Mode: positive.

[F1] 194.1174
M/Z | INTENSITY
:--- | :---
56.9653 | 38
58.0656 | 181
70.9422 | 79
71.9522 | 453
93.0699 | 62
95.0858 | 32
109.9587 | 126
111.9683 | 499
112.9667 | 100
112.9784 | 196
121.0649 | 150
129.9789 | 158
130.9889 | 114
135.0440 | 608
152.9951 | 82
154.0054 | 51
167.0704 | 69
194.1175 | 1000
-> Ion C11H16NO2+, likely [M]+ of C11H16NO2; structure open. Eluted at 305 s.

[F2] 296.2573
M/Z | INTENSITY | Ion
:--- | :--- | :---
57.0704 | 422 | C4H9+
67.0545 | 516 | C5H7+
69.0702 | 363 | C5H9+
79.0546 | 266 | C6H7+
81.0700 | 933 | C6H9+
85.0650 | 341 | C5H9O+
93.0700 | 532 | C7H9+
95.0856 | 1000 | C7H11+
107.0857 | 329 | C8H11+
109.1013 | 518 | C8H13+
121.1011 | 443 | C9H13+
135.1169 | 339 | C10H15+
147.1169 | 278 | C11H15+
232.9280 | 802 | 
250.9388 | 416 | 
261.2213 | 250 | C18H29O+ (loss of H2O + NH3)
277.2155 | 278 | 
279.2311 | 589 | C18H31O2+ (loss of NH3)
-> Ion C18H34NO2+, likely [M+NH4]+ of C18H30O2; structure open. Eluted at 305 s.

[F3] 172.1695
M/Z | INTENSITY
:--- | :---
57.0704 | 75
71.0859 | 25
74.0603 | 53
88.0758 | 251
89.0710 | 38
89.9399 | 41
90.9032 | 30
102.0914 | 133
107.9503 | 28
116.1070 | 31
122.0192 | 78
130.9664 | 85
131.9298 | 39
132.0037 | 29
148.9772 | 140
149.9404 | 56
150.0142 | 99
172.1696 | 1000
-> Ion C10H22NO+, likely [M+H]+ of C10H21NO; structure open. Eluted at 306 s.

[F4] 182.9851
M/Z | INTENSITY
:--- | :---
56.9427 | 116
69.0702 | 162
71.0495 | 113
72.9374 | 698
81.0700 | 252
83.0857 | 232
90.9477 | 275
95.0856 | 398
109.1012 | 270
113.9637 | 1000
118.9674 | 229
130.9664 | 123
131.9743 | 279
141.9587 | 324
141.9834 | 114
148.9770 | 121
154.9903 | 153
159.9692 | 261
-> Reads as inorganic or metal-containing ion. Eluted at 307 s.

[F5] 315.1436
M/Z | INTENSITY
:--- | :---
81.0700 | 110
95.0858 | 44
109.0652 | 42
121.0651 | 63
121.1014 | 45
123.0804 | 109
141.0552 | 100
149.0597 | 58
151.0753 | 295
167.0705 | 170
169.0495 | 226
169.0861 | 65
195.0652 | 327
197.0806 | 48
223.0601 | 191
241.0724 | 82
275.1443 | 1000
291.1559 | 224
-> Best ion formula, uncertain: C15H23O7+. Eluted at 307 s.

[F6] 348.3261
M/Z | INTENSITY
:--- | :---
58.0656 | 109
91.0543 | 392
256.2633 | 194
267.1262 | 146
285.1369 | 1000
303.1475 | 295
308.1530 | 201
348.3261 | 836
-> Ion C23H42NO+, likely [M]+ of C23H42NO; structure open. Some main peaks are unassigned, so the spectrum may be mixed. Eluted at 307 s.

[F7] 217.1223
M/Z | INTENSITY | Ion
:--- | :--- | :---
55.0547 | 99 | C4H7+
57.0704 | 688 | C4H9+
62.9904 | 110 | 
69.0702 | 256 | C5H9+
71.0858 | 104 | C5H11+
77.0058 | 157 | 
83.0858 | 127 | C6H11+
85.1013 | 67 | C6H13+
91.0213 | 76 | 
97.1013 | 155 | C7H13+
111.1168 | 71 | 
119.0524 | 75 | 
149.0544 | 74 | 
152.9640 | 71 | 
158.0596 | 160 | 
161.0598 | 1000 | C10H9O2+ (loss of C4H8)
174.0728 | 121 | 
217.1224 | 296 | C14H17O2+ (precursor)
-> Best ion formula, uncertain: C14H17O2+. Eluted at 308 s.

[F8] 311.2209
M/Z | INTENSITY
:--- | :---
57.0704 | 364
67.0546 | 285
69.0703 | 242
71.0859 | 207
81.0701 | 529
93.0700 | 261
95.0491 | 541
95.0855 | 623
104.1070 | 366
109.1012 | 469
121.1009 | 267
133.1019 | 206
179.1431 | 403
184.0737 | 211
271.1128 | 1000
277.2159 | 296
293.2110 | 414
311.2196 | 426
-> Neutral losses: H2O to 293.2110. Fragments with one fitting formula: 121.1009 C9H13+, 109.1012 C8H13+, 104.1070 C5H14NO+, 95.0855 C7H11+, 95.0491 C6H7O+, 93.0700 C7H9+, 81.0701 C6H9+, 71.0859 C5H11+, 69.0703 C5H9+, 67.0546 C5H7+, 57.0704 C4H9+. Often a marker: 104.1070 (choline); isomers are possible. Formula: undetermined. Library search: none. Eluted at 308 s.

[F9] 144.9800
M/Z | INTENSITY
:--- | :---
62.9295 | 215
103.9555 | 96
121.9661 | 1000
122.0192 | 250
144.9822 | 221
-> Reads as inorganic or metal-containing ion. Eluted at 308 s.

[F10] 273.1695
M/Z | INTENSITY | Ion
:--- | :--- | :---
57.0704 | 66 | C4H9+
67.0546 | 67 | C5H7+
83.0492 | 65 | C5H7O+
86.0601 | 102 | 
100.0757 | 250 | 
109.1012 | 80 | C8H13+
111.0442 | 290 | C6H7O2+
135.1168 | 118 | C10H15+
145.1011 | 70 | C11H13+
153.1275 | 211 | C10H17O+
163.1119 | 315 | C11H15O+
173.0969 | 65 | C12H13O+
181.1223 | 408 | C11H17O2+ (loss of C3H8O3)
191.1067 | 351 | C12H15O2+ (loss of C2H10O3)
209.1174 | 156 | C12H17O3+ (loss of C2H8O2)
227.1279 | 477 | C12H19O4+ (loss of C2H6O)
254.2478 | 1000 | 
255.2511 | 362 | 
-> Best ion formula, uncertain: C14H25O5+. This ion alone may not settle the call. Eluted at 309 s.

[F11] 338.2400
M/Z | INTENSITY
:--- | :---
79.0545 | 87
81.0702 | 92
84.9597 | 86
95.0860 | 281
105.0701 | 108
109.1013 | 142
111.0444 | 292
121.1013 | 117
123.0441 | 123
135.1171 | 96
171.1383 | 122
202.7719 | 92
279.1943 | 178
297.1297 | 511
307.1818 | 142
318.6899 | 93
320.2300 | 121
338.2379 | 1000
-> Neutral losses: H2O to 320.2300. Fragments with one fitting formula: 171.1383 C10H19O2+, 135.1171 C10H15+, 123.0441 C7H7O2+, 121.1013 C9H13+, 111.0444 C6H7O2+, 109.1013 C8H13+, 105.0701 C8H9+, 95.0860 C7H11+, 81.0702 C6H9+, 79.0545 C6H7+. Formula: undetermined. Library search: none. Eluted at 309 s.

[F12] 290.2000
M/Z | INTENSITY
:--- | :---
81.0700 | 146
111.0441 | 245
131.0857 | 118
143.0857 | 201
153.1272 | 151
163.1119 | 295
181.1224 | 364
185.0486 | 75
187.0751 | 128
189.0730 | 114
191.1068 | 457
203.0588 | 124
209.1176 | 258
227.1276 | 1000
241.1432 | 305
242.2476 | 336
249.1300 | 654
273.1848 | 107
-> Fragments with one fitting formula: 153.1272 C10H17O+, 81.0700 C6H9+. Formula: undetermined. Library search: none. Eluted at 309 s.

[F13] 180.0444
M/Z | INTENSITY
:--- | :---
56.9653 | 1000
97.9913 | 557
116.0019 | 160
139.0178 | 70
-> Reads as calcium adduct ion (CaC6H10N3O+). Eluted at 309 s.

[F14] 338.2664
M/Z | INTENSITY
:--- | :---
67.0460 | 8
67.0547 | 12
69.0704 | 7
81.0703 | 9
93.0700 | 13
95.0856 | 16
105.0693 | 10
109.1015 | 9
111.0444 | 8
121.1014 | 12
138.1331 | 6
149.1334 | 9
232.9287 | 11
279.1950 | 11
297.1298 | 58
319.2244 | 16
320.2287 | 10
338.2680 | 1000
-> Fragments with one fitting formula: 121.1014 C9H13+, 111.0444 C6H7O2+, 109.1015 C8H13+, 95.0856 C7H11+, 93.0700 C7H9+, 81.0703 C6H9+, 69.0704 C5H9+, 67.0547 C5H7+. Formula: undetermined. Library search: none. Eluted at 310 s.

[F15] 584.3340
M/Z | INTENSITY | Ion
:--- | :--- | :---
86.0966 | 152 | C5H12N+
104.1071 | 240 | C5H14NO+
184.0734 | 1000 | C5H15NO4P+
-> Tentatively the lipid LPC 22:6;O (C30H50NO8P, [M+H]+). Eluted at 310 s.

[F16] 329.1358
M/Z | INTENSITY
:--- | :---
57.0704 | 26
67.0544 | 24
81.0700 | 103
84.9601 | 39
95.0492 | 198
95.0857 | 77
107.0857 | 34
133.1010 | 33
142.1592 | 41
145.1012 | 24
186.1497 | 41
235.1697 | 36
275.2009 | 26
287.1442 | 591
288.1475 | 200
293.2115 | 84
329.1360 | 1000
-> Fragments with one fitting formula: 142.1592 C9H20N+, 133.1010 C10H13+, 107.0857 C8H11+, 95.0857 C7H11+, 95.0492 C6H7O+, 81.0700 C6H9+. Formula: undetermined. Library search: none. Eluted at 310 s.

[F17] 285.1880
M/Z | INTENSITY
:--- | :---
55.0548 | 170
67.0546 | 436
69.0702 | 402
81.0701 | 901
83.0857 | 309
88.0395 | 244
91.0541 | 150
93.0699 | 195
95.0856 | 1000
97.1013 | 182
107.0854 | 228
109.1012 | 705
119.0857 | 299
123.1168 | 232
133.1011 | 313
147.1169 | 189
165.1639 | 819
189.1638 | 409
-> Fragments with one fitting formula: 165.1639 C12H21+, 123.1168 C9H15+, 109.1012 C8H13+, 107.0854 C8H11+, 97.1013 C7H13+, 95.0856 C7H11+, 93.0699 C7H9+, 88.0395 C3H6NO2+, 83.0857 C6H11+, 81.0701 C6H9+, 69.0702 C5H9+, 67.0546 C5H7+, 55.0548 C4H7+. Formula: undetermined. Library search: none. Eluted at 311 s.

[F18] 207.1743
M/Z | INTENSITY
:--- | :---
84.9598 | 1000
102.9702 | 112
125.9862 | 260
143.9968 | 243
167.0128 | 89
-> The ion is C14H23O+. This ion alone may not settle the call. Some main peaks are unassigned, so the spectrum may be mixed. Eluted at 311 s.

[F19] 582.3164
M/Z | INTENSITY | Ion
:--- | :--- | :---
86.0965 | 184 | C5H12N+
104.1070 | 1000 | C5H14NO+
146.9817 | 117 | C2H5NaO4P+
399.2507 | 97 | 
523.2431 | 282 | C25H41NaO8P+ (loss of C3H9N)
-> Tentatively the lipid PC 20:3 (C28H50NO8P, [M+Na]+). Eluted at 311 s.

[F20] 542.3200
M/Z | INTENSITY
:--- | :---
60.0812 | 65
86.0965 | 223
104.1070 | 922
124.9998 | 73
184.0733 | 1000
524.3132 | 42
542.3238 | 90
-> Fragments with one fitting formula: 104.1070 C5H14NO+, 86.0965 C5H12N+, 60.0812 C3H10N+. Often a marker: 104.1070 (choline); isomers are possible. Candidate ion formulas, none certain: C26H50NNaO7P+ (score 0.20, explains 92%). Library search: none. Eluted at 312 s.

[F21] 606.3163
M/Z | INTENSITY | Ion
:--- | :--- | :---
86.0965 | 183 | C5H12N+
104.1070 | 1000 | C5H14NO+
146.9819 | 120 | C2H5NaO4P+
423.2504 | 94 | 
547.2429 | 245 | C27H41NaO8P+ (loss of C3H9N)
-> Tentatively the lipid LPC 22:6;O (C30H50NO8P, [M+Na]+). Eluted at 312 s.

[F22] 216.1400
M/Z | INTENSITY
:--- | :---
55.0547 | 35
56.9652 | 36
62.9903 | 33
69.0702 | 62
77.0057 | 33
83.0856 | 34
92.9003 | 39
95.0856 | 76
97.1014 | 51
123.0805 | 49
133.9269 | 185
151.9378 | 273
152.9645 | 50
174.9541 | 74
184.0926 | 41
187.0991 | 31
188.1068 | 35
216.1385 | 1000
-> Fragments with one fitting formula: 123.0805 C8H11O+, 97.1014 C7H13+, 95.0856 C7H11+, 83.0856 C6H11+, 69.0702 C5H9+, 55.0547 C4H7+. Formula: undetermined. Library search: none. Eluted at 312 s.

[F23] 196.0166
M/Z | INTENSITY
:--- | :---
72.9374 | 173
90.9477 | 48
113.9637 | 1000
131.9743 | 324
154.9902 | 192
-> Reads as inorganic or metal-containing ion. Eluted at 314 s.

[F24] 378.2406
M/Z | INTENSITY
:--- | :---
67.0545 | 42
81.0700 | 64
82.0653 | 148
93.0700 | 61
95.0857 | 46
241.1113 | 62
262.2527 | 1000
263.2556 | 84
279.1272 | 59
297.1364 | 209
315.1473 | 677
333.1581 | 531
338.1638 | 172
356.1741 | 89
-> Best ion formula, uncertain: C18H37NO5P+. Some main peaks are unassigned, so the spectrum may be mixed. Eluted at 314 s.

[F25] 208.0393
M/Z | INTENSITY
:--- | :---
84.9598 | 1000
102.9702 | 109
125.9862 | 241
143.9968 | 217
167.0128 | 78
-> Reads as calcium adduct ion (CaC7H10N3O2+). Eluted at 314 s.

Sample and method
Organism or sample type: Mus musculus
Acquired on: Q Exactive
Method: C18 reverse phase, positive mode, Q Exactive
Treatment: sleep deprivation
Extract: methanol-water (4:1)
Strain: C57BL/6N
Material: serum
Dataset: ONR Primary - plasma
Repository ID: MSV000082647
